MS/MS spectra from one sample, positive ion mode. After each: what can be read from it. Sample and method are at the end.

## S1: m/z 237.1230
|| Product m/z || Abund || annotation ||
|| 84.0592 || 12 ||  ||
|| 103.0532 || 32 || C8H7+ ||
|| 114.0318 || 12 ||  ||
|| 119.0795 || 9 ||  ||
|| 120.0802 || 100 || C8H10N+ ||
|| 130.0828 || 10 ||  ||
|| 166.0840 || 18 ||  ||
|| 168.9988 || 12 ||  ||
|| 173.0603 || 10 ||  ||
|| 200.1118 || 12 ||  ||
Identity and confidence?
Likely formula C12H16N2O3 ([M+H]+, ion C12H17N2O3+). This scan alone may not settle the call. Eluted at 1.0 min.
Candidates for C12H16N2O3 [M+H]+, with the chance of each: 36% beta-Ala-Phe, NCCC(=O)NC(Cc1ccccc1)C(=O)O | 6% Ala-phe, CC(N)C(=O)NC(Cc1ccccc1)C(=O)O | 58% none of these

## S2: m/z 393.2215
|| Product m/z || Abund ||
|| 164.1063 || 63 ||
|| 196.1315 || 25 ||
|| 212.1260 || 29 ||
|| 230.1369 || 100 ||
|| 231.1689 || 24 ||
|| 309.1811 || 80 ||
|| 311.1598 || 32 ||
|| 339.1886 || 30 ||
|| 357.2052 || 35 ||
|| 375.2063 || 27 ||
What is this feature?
Losses from the precursor: 3 H2O to 339.1886, C6H10O5 to 231.1689. No formula scored well. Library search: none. Eluted at 0.8 min.

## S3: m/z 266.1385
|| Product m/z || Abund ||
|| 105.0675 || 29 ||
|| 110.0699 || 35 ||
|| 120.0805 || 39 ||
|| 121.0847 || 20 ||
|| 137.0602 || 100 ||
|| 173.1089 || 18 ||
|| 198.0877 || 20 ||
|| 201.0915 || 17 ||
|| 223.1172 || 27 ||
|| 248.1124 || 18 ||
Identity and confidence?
The ion is C14H20NO4+. Another ion of the same compound would help confirm this. Much of the strong signal is not assigned to this ion. Eluted at 0.7 min.

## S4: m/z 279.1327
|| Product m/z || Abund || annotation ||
|| 110.0684 || 15 ||  ||
|| 119.0476 || 14 || C8H7O+ ||
|| 120.0799 || 23 || C8H10N+ ||
|| 129.1046 || 14 ||  ||
|| 136.0752 || 100 || C8H10NO+ ||
|| 149.0236 || 42 || C8H5O3+ ||
|| 158.0933 || 12 ||  ||
|| 196.1053 || 13 ||  ||
|| 200.0681 || 33 || C12H10NO2+ (C2H9NO2 lost) ||
|| 234.1270 || 15 ||  ||
What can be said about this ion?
Ion formula probably C14H19N2O4+. This scan alone may not settle the call. Eluted at 0.8 min.

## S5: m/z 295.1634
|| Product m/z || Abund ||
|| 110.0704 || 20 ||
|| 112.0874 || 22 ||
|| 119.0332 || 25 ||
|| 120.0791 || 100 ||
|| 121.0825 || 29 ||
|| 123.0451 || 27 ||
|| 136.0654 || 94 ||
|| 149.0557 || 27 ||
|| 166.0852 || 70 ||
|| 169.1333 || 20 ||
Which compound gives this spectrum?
Ion formula probably C15H23N2O4+. This scan alone may not settle the call. Eluted at 1.2 min.

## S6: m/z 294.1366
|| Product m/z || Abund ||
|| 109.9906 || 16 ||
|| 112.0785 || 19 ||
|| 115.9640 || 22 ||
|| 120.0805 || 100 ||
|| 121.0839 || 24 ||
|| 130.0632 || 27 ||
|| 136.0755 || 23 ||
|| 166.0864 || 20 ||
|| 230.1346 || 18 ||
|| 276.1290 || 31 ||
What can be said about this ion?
By mass alone: 136.0755 C8H10NO+, 120.0805 C8H10N+. No formula scored well. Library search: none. Eluted at 0.9 min.

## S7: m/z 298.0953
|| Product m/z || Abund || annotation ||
|| 113.0342 || 3 ||  ||
|| 116.0744 || 4 ||  ||
|| 119.0326 || 7 ||  ||
|| 120.0807 || 4 ||  ||
|| 136.0610 || 100 || C5H6N5+ ||
|| 137.0627 || 10 ||  ||
|| 164.0923 || 10 || C7H10N5+ ||
|| 169.0918 || 3 ||  ||
|| 185.0826 || 3 ||  ||
|| 277.0221 || 3 ||  ||
Best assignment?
Likely formula C11H15N5O3S ([M+H]+, ion C11H16N5O3S+). Eluted at 1.0 min.
Candidates for C11H15N5O3S [M+H]+, with the chance of each: 30% 5'-methylthioadenosine, CSCC1OC(n2cnc3c(N)ncnc32)C(O)C1O | 70% none of these

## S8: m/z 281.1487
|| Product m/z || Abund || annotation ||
|| 91.0543 || 10 || C7H7+ ||
|| 105.0698 || 23 || C8H9+ ||
|| 116.0667 || 9 ||  ||
|| 119.0490 || 28 || C8H7O+ ||
|| 120.0518 || 11 ||  ||
|| 134.0959 || 12 || C9H12N+ ||
|| 136.0752 || 100 || C8H10NO+ ||
|| 137.0774 || 13 ||  ||
|| 165.0520 || 9 ||  ||
|| 266.1377 || 17 ||  ||
Which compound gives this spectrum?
Likely formula C14H20N2O4 ([M+H]+, ion C14H21N2O4+). This scan alone may not settle the call. Eluted at 0.7 min.
Candidates for C14H20N2O4 [M+H]+, with the chance of each: 7% Tyrosyl-Valine, CC(C)C(NC(=O)C(N)Cc1ccc(O)cc1)C(=O)O | 6% 2-(5-aminopentanoylamino)-3-(4-hydroxyphenyl)propanoic acid, NCCCCC(=O)NC(Cc1ccc(O)cc1)C(=O)O | 5% Val-Tyr, CC(C)C(N)C(=O)NC(Cc1ccc(O)cc1)C(=O)O | 82% none of these

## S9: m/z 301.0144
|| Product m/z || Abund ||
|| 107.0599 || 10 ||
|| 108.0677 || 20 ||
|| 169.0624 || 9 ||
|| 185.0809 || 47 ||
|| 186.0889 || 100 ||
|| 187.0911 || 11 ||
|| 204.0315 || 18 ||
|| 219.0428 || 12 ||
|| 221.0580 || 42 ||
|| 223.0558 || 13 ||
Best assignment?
Losses from the precursor: SO3 to 221.0580. Ranked ion formulas (unconfirmed): C10H10ClN4O3S+, score 0.08. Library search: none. Eluted at 0.7 min.

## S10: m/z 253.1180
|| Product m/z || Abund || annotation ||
|| 103.0527 || 29 || C8H7+ ||
|| 105.0678 || 43 ||  ||
|| 110.0712 || 19 ||  ||
|| 120.0803 || 100 || C8H10N+ ||
|| 121.0862 || 16 ||  ||
|| 136.0841 || 19 ||  ||
|| 144.1078 || 16 ||  ||
|| 148.1111 || 58 || C10H14N+ ||
|| 162.0902 || 21 || C10H12NO+ (C2H5NO3 lost) ||
|| 166.0837 || 20 ||  ||
What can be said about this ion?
Likely formula C12H16N2O4 ([M+H]+, ion C12H17N2O4+). Eluted at 0.9 min.

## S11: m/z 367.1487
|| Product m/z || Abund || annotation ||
|| 110.0690 || 24 ||  ||
|| 118.0663 || 23 ||  ||
|| 120.0807 || 28 || C8H10N+ ||
|| 130.0639 || 53 || C9H8N+ ||
|| 132.0776 || 22 ||  ||
|| 144.0793 || 42 || C10H10N+ ||
|| 146.0593 || 65 || C9H8NO+ ||
|| 159.0918 || 21 || C10H11N2+ ||
|| 188.0715 || 100 ||  ||
|| 229.0952 || 31 || C13H13N2O2+ ||
Identity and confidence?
The ion is C17H23N2O7+. Eluted at 0.9 min.

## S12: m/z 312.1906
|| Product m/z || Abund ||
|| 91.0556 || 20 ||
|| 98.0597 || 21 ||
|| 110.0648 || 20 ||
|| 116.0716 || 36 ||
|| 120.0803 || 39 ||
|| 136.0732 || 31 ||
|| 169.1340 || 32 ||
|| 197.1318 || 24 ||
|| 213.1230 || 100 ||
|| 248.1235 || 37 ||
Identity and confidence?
[M+H]+ of C15H25N3O4; a weak lead is Val-pro-pro, CC(C)C(N)C(=O)N1CCCC1C(=O)N1CCCC1C(=O)O or something close to it. Eluted at 0.9 min.

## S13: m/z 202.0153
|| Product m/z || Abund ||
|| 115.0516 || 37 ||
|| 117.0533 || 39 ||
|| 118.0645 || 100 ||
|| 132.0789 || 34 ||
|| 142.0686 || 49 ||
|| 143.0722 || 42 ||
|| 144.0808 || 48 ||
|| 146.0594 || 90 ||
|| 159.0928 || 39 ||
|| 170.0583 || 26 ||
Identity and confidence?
No formula scored well. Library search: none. Eluted at 1.2 min.

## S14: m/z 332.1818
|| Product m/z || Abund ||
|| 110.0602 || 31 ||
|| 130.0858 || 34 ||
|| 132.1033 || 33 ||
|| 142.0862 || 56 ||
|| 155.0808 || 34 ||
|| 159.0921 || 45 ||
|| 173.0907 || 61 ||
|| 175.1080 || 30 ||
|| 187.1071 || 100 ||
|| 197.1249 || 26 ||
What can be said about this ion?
By mass alone: 142.0862 C7H12NO2+, 110.0602 C6H8NO+. No formula scored well. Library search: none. Eluted at 1.1 min.

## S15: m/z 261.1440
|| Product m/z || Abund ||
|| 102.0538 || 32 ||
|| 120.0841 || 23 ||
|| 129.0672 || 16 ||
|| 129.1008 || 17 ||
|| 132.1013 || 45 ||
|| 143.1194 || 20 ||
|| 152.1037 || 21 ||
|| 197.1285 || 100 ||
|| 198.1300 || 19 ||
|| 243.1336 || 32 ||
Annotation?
Likely formula C11H20N2O5 ([M+H]+, ion C11H21N2O5+). Eluted at 0.7 min.

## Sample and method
Species: Homo sapiens
Instrument: maXis
Preparation in this study: C18 reversed-phase LC-MS/MS, positive polarity, maXis instrument.
Clinical group: inflammatory bowel disease
Material: stool
Method: C18 LC-MS/MS, positive mode, maXis
Dataset: IBD Biobank Stool Samples - C18-LC-MS/MS Positive Polarity
